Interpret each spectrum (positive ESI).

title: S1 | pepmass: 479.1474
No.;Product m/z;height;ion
1;200.1059;31;
2;223.1051;61;
3;243.1081;32;
4;251.0691;999;C16H11O3+
5;252.0701;192;
6;266.0679;38;
7;269.0776;174;C14H14NaO4+
8;308.2932;246;
9;309.2985;52;
10;322.0663;35;
11;349.0874;38;
12;371.0971;31;
13;379.1691;33;
14;477.2684;52;
15;477.3178;59;
Result: The ion is C28H24NaO6+. A better scan would help confirm this. Estimated probability 0.93. tR 7.3 min.

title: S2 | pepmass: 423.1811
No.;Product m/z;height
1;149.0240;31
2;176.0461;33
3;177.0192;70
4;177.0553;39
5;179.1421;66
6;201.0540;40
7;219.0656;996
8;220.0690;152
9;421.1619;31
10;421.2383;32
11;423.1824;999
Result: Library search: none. No formula scored well. tR 7.5 min.

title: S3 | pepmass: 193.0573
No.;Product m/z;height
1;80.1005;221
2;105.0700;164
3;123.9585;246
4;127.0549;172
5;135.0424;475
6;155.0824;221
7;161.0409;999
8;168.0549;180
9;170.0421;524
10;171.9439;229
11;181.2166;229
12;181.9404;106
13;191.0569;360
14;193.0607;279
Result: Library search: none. No formula scored well. tR 7.2 min.

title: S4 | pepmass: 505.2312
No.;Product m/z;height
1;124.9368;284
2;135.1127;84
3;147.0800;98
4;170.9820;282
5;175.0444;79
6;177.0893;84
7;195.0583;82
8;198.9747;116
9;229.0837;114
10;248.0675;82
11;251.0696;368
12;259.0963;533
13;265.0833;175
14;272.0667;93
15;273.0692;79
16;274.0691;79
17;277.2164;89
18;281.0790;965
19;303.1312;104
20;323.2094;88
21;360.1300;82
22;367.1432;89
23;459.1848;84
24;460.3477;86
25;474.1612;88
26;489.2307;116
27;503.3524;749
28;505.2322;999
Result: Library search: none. No formula scored well. Low-mass fragments fit 135.1127 C5H15N2O2+. tR 7.5 min.

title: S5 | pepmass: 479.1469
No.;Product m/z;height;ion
1;95.0839;33;
2;97.9512;34;
3;135.1137;34;
4;148.9965;100;
5;156.0909;37;
6;199.1736;37;
7;201.0956;33;
8;229.0924;31;
9;251.0681;999;C14H12NaO3+
10;252.0704;197;
11;269.0777;309;C14H14NaO4+
12;273.0770;50;
13;275.1318;31;
14;301.1533;35;
15;308.3075;32;
16;335.2561;111;
17;374.6623;33;
18;448.1175;39;
19;469.2098;31;
20;476.3035;33;
21;477.2992;46;
Result: The ion is C28H24NaO6+. A better scan would help confirm this. Estimated probability 0.97. tR 7.5 min.

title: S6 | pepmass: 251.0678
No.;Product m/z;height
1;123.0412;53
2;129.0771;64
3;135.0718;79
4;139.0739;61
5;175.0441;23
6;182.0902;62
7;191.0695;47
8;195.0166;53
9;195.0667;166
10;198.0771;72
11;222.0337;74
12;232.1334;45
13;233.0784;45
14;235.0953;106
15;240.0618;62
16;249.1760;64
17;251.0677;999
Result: Tentative composition C14H12NaO3+. Another ion of the same compound would help confirm this. tR 7.3 min.

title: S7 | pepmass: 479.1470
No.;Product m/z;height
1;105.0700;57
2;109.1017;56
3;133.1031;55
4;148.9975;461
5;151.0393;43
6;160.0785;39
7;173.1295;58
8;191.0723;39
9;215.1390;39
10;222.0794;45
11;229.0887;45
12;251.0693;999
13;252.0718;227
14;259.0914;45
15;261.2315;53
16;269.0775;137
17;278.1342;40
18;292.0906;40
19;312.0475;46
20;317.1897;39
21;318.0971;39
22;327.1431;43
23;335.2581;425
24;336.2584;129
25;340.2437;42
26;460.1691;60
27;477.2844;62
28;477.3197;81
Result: The ion is C28H24NaO6+. A better scan would help confirm this. Some main peaks are unassigned, so the spectrum may be mixed. tR 7.4 min.

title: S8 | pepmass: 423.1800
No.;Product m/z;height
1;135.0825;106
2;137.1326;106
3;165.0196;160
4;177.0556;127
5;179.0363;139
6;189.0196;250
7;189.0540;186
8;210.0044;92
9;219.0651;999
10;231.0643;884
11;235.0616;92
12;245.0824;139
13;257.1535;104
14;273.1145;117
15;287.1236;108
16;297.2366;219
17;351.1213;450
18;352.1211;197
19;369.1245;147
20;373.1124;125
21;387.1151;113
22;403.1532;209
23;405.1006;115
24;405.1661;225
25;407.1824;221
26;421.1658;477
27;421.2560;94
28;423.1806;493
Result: The ion is C25H27O6+. tR 7.2 min.

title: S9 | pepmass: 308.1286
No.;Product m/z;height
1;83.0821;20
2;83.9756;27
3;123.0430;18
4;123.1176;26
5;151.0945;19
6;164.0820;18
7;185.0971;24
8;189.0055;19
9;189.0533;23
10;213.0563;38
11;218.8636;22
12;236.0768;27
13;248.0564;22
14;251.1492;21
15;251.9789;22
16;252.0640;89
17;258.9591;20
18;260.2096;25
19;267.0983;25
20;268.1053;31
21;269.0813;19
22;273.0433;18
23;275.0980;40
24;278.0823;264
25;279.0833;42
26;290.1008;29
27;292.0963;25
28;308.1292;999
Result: Tentative composition C19H18NO3+. A better scan would help confirm this. tR 7.2 min.

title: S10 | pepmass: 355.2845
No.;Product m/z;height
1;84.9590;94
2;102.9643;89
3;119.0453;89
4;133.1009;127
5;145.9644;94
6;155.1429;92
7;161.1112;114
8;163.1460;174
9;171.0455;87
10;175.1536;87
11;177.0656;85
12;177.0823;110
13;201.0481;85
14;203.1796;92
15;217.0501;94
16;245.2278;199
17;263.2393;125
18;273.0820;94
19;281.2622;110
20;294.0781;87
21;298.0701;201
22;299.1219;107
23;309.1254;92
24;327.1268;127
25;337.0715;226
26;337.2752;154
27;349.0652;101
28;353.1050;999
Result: Tentative composition C21H39O4+. Some main peaks are unassigned, so the spectrum may be mixed. tR 7.3 min.

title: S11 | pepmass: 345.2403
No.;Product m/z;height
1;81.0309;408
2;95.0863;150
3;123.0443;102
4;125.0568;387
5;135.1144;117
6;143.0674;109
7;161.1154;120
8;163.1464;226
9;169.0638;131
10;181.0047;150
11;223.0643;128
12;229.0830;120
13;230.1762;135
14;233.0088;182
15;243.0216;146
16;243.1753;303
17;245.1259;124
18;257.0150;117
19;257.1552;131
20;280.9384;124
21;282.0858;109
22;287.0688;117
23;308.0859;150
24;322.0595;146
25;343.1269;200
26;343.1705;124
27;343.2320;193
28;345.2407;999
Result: Tentative composition C20H34NaO3+. tR 7.5 min.

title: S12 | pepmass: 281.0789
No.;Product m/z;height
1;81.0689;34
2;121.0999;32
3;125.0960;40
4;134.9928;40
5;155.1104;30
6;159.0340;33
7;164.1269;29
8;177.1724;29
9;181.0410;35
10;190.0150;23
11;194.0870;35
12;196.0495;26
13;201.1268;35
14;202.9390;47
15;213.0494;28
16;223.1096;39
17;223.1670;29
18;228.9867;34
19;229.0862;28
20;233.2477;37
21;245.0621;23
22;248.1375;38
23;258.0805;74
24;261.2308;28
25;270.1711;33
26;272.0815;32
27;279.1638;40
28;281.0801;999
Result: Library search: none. No formula scored well. Mass differences fit C3H9NO2 to 190.0150. Low-mass fragments fit 125.0960 C8H13O+, 81.0689 C6H9+. tR 7.5 min.

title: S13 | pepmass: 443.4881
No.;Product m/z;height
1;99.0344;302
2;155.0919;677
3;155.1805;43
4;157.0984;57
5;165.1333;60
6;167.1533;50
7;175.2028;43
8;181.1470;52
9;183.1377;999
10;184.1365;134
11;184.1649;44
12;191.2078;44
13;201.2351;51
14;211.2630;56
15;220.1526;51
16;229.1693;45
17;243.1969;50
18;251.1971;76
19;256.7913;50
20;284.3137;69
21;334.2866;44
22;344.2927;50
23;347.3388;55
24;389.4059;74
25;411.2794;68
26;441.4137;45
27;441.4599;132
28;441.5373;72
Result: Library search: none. No formula scored well. Low-mass fragments fit 167.1533 C10H19N2+, 155.0919 C6H11N4O+. tR 7.4 min.

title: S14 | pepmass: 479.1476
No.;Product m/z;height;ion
1;229.0869;97;
2;245.1184;38;
3;249.0207;34;
4;251.0345;47;
5;251.0676;999;C14H12NaO3+
6;252.0718;240;
7;266.0777;36;
8;269.0793;174;
9;270.0799;45;
10;304.7668;35;
11;339.2933;60;
12;353.0590;33;
13;378.1213;31;
14;432.1420;36;
15;456.1853;33;
16;457.6791;33;
17;477.2836;40;
Result: Tentative composition C28H24NaO6+. A better scan would help confirm this. Estimated probability 0.85. tR 7.4 min.

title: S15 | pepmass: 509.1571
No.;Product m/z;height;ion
1;113.0402;36;
2;165.0883;38;
3;190.0578;38;
4;229.1178;42;
5;251.0683;577;C14H12NaO3+
6;252.0683;54;
7;265.0601;55;
8;265.0886;80;
9;266.0926;69;
10;266.1573;39;
11;269.0745;114;
12;270.0883;50;
13;272.0698;40;
14;277.2209;52;
15;278.1376;41;
16;281.0791;999;
17;282.0807;207;
18;283.2206;50;
19;295.0921;38;
20;299.0863;201;
21;362.2179;41;
22;392.1793;52;
23;392.6816;37;
24;453.2052;42;
25;493.3448;60;
26;502.2159;49;
27;507.2654;48;
28;507.3317;119;
Result: Likely formula C29H26O7 ([M+Na]+, ion C29H26NaO7+). A better scan would help confirm this. Estimated probability 0.85. tR 7.3 min.

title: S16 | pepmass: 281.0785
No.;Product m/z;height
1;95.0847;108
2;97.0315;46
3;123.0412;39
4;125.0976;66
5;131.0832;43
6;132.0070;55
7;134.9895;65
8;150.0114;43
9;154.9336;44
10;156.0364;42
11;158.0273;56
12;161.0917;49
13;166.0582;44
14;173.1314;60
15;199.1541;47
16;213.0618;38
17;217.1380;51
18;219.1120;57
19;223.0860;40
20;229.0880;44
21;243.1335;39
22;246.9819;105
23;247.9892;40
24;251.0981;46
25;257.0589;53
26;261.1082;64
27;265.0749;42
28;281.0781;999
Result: Tentative composition C15H14NaO4+. A better scan would help confirm this. tR 7.3 min.

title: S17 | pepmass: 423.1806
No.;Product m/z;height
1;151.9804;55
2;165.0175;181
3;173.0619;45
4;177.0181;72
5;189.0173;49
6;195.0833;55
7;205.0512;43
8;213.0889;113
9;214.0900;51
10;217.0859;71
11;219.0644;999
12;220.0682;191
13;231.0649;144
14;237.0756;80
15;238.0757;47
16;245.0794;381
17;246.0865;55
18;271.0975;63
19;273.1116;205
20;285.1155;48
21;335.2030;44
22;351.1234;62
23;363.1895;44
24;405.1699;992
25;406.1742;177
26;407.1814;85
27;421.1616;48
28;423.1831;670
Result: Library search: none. No formula scored well. Mass differences fit H2O to 405.1699. tR 7.2 min.

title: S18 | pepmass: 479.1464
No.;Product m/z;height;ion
1;81.0321;51;
2;81.0721;43;
3;109.0983;121;
4;125.0022;47;
5;134.1060;42;
6;137.0944;46;
7;148.9959;246;
8;167.0088;74;
9;183.0396;68;
10;229.0836;205;C12H14NaO3+
11;241.0768;63;
12;243.1024;45;C15H15O3+
13;251.0679;999;C14H12NaO3+
14;252.0735;118;
15;257.0697;43;
16;266.0544;50;
17;269.0806;263;C16H13O4+
18;285.0493;59;
19;334.2333;47;
20;335.2570;558;
21;336.2559;80;
22;337.2682;92;
23;471.1865;51;
24;476.3126;90;
25;477.1252;51;
26;477.1887;57;
27;477.2459;74;
28;477.3186;127;
Result: The ion is C28H24NaO6+. A better scan would help confirm this. Estimated probability 0.97. tR 7.5 min.

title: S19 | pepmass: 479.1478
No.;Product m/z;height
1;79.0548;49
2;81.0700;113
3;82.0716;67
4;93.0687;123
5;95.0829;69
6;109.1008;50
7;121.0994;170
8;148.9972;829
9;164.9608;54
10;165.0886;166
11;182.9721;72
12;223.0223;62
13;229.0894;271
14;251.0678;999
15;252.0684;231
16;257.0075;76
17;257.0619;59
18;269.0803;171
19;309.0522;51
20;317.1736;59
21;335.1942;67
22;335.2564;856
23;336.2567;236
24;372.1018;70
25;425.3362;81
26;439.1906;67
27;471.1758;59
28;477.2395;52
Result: Tentative composition C28H24NaO6+. A better scan would help confirm this. Some main peaks are unassigned, so the spectrum may be mixed. tR 7.5 min.

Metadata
Organism or sample type: Citrus sinensis
Mass spectrometer: maXis 4G
Preparation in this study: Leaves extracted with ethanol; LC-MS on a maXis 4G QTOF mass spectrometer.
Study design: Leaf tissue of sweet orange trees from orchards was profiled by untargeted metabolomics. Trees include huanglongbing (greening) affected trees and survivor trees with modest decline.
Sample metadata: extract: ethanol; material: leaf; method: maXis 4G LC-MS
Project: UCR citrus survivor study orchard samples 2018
